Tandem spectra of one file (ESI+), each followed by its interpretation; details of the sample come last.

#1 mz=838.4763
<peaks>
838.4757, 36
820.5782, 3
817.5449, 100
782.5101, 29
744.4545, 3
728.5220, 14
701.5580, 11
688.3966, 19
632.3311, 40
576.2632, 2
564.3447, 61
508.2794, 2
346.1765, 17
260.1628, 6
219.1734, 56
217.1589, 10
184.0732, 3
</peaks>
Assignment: Best ion formula, uncertain: C48H69KN3O7+. This ion alone may not settle the call. (p = 0.69). Eluted at 320 s.
Annotated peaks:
  838.4757 C48H69KN3O7+ (precursor)
  782.5101 C48H68N3O6+ (HKO lost)
  219.1734 C15H23O+
  217.1589 C15H21O+

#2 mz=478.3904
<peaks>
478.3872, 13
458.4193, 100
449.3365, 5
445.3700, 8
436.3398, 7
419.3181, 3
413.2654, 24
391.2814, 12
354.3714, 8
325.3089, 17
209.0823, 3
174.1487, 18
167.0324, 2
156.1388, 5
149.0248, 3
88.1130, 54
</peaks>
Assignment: Best ion formula, uncertain: C29H52NO4+. A better scan would help confirm this. Some main peaks are unassigned, so the spectrum may be mixed. Eluted at 303 s.

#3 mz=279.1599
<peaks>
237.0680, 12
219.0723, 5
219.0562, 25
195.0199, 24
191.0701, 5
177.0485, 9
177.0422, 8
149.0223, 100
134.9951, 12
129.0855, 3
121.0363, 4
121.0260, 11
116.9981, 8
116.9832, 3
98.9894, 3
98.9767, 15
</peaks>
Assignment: Composition C16H23O4+; not identified further. Eluted at 308 s.

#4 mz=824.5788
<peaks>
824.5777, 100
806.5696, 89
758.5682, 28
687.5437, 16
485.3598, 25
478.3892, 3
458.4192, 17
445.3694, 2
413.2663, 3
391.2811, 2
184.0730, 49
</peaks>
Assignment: C46H83NO9P+; most likely C46H82NO9P as [M+H]+. No structure assigned. Class: Glycerophospholipids. A better scan would help confirm this. (p = 0.84). Eluted at 304 s.
Annotated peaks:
  824.5777 C46H83NO9P+ (precursor)
  806.5696 C46H81NO8P+ (H2O lost)
  758.5682 C42H81NO8P+ (C4H2O lost)
  458.4192 C27H56NO4+
  184.0730 C5H15NO4P+

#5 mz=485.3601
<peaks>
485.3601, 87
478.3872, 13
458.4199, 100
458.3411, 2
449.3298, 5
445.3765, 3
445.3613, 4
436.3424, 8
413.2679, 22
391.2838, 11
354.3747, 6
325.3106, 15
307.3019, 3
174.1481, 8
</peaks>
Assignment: Composition C29H50NaO4+; not identified further. This ion alone may not settle the call. Eluted at 304 s.

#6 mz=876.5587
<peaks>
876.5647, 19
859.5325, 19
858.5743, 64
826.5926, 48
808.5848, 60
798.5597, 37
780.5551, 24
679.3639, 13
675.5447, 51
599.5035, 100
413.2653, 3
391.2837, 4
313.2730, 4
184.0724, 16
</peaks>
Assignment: Best ion formula, uncertain: C45H83NO13P+. Eluted at 310 s.

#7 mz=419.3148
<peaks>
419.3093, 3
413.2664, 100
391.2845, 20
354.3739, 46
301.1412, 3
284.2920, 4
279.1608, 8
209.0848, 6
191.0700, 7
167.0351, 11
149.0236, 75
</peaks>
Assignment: Composition C26H43O4+; not identified further. Some main peaks are unassigned, so the spectrum may be mixed. Eluted at 303 s.

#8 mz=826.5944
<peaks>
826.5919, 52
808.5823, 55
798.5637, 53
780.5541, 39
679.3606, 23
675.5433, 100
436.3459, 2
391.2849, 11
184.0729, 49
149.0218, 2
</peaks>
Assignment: Mass differences fit H2O to 808.5823, C2H4 to 798.5637, C2H6O to 780.5541. Eluted at 309 s.

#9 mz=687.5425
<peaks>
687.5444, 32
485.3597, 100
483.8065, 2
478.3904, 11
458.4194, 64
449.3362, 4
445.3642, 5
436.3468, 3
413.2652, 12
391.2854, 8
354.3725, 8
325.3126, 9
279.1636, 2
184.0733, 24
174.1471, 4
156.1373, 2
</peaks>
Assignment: Best ion formula, uncertain: C38H76N2O6P+. Eluted at 304 s.

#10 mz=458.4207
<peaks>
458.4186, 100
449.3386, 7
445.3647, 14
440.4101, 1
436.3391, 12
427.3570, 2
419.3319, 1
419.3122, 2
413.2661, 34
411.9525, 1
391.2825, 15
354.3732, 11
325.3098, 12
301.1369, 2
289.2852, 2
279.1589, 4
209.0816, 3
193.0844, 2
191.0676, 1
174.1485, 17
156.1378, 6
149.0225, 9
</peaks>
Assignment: Composition C27H56NO4+; not identified further. A better scan would help confirm this. Eluted at 303 s.

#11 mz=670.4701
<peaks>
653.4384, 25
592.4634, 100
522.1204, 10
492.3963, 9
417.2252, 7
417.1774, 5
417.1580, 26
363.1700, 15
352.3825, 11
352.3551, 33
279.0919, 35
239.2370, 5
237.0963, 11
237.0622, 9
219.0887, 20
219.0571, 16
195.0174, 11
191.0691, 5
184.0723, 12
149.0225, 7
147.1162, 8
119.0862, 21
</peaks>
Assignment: Small ions: 147.1162 C11H15+, 119.0862 C9H11+. Eluted at 309 s.

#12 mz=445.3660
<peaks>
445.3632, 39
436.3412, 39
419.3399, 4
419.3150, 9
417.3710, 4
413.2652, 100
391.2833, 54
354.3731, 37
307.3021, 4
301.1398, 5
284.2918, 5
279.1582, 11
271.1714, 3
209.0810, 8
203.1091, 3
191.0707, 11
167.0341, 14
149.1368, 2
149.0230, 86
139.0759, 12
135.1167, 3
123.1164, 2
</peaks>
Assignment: Best ion formula, uncertain: C29H49O3+. A better scan would help confirm this. Some main peaks are unassigned, so the spectrum may be mixed. Eluted at 303 s.

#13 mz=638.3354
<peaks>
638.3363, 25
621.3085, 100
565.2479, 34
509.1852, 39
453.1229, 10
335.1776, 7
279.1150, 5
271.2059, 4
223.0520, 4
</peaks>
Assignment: Best ion formula, uncertain: C33H54NO7P2+. (p = 0.59). Eluted at 299 s.
Candidates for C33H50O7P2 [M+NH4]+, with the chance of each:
  CC(C)(C)c1ccc(OP2OCC3(CO2)COP(=O)(Oc2ccc(C(C)(C)C)cc2C(C)(C)C)OC3)c(C(C)(C)C)c1: 0.39
  not listed: 0.61
Annotated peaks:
  638.3363 C33H54NO7P2+ (precursor)
  621.3085 C33H51O7P2+ (NH3 lost)
  565.2479 C29H43O7P2+ (C4H11N lost)
  509.1852 C25H35O7P2+
  453.1229 C21H27O7P2+
  279.1150 C15H20O3P+
  271.2059 C19H27O+
  223.0520 C11H12O3P+

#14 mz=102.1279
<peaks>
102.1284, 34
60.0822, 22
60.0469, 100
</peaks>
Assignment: Best ion formula, uncertain: C6H16N+. Some main peaks are unassigned, so the spectrum may be mixed. Eluted at 308 s.

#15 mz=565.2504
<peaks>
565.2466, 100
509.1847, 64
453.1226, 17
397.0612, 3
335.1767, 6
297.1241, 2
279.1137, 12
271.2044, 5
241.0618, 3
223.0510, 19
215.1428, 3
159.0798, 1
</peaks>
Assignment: Best ion formula, uncertain: C29H43O7P2+. (p = 0.58). Eluted at 286 s.
Annotated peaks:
  565.2466 C29H43O7P2+ (precursor)
  509.1847 C25H35O7P2+ (C4H8 lost)
  453.1226 C21H27O7P2+
  397.0612 C17H19O7P2+
  335.1767 C19H28O3P+
  279.1137 C15H20O3P+
  271.2044 C19H27O+
  241.0618 C11H14O4P+
  223.0510 C11H12O3P+
  215.1428 C15H19O+

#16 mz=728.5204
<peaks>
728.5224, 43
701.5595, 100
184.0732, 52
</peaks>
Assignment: Best ion formula, uncertain: C40H75NO8P+. Some main peaks are unassigned, so the spectrum may be mixed. Eluted at 319 s.

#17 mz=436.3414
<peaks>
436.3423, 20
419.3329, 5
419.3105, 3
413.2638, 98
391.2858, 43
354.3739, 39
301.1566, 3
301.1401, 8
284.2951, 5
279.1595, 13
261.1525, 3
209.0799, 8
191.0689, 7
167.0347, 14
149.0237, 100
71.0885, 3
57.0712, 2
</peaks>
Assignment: C26H46NO4+; most likely C26H42O4 as [M+NH4]+. No structure assigned. Class: Benzene and substituted derivatives. A better scan would help confirm this. (p = 0.88). Eluted at 303 s.
Annotated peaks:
  436.3423 C26H46NO4+ (precursor)
  391.2858 C24H39O4+ (C2H7N lost)
  284.2951 C18H38NO+
  279.1595 C16H23O4+
  209.0799 C11H13O4+
  167.0347 C8H7O4+
  149.0237 C8H5O3+

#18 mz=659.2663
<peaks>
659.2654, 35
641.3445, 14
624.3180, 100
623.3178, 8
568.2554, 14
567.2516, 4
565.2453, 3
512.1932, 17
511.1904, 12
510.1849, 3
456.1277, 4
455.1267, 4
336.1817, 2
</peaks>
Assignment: Composition C33H50KO7P2+; not identified further. This ion alone may not settle the call. Some main peaks are unassigned, so the spectrum may be mixed. Eluted at 286 s.

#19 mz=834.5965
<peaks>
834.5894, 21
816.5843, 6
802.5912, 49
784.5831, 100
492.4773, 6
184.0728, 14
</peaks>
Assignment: Best ion formula, uncertain: C44H84NO13+. A better scan would help confirm this. Eluted at 315 s.

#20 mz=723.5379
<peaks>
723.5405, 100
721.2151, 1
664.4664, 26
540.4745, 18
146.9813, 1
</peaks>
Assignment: Tentatively the lipid SM 34:2;O2 (C39H77N2O6P, [M+Na]+). (p = 0.55). Eluted at 318 s.
Annotated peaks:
  723.5405 C39H77N2NaO6P+ (precursor)
  664.4664 C36H68NNaO6P+ (C3H9N lost)

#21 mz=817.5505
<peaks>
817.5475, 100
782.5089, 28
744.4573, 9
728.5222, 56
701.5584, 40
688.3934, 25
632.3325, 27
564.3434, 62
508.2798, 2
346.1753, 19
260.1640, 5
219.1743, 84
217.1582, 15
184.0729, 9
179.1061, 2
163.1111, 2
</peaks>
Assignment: C48H73N4O7+; most likely C48H69N3O7 as [M+NH4]+. No structure assigned. Class: Benzene and substituted derivatives. (p = 0.72). Eluted at 320 s.
Candidates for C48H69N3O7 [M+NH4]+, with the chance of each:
  CC(C)(C)c1cc(Cn2c(=O)n(Cc3cc(C(C)(C)C)c(O)c(C(C)(C)C)c3)c(=O)n(C(O)c3cc(C(C)(C)C)c(O)c(C(C)(C)C)c3)c2=O)cc(C(C)(C)C)c1O (in silico): 0.12
  CC(C)(C)c1cc(Cn2c(=O)n(Cc3cc(C(C)(C)C)c(O)c(C(C)(C)C)c3)c(=O)n(Cc3cc(C(C)(C)C)c(O)c(C(C)(C)CO)c3)c2=O)cc(C(C)(C)C)c1O (in silico): 0.04
  not listed: 0.84
Annotated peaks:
  817.5475 C48H73N4O7+ (precursor)
  782.5089 C48H68N3O6+ (H2O + NH3 lost)
  744.4573 C44H62N3O7+ (C4H11N lost)
  701.5584 C46H73N2O3+
  688.3934 C40H54N3O7+
  632.3325 C36H46N3O7+
  564.3434 C33H46N3O5+
  346.1753 C18H24N3O4+
  260.1640 C16H22NO2+
  219.1743 C15H23O+
  217.1582 C15H21O+
  184.0729 C9H12O4+•

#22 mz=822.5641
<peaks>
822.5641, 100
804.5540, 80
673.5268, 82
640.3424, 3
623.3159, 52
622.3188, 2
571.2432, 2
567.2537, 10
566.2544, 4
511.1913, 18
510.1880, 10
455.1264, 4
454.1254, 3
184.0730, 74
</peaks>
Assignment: Best ion formula, uncertain: C46H81NO9P+. Eluted at 284 s.

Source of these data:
Organism or sample type: Homo sapiens
Material: plasma
Study: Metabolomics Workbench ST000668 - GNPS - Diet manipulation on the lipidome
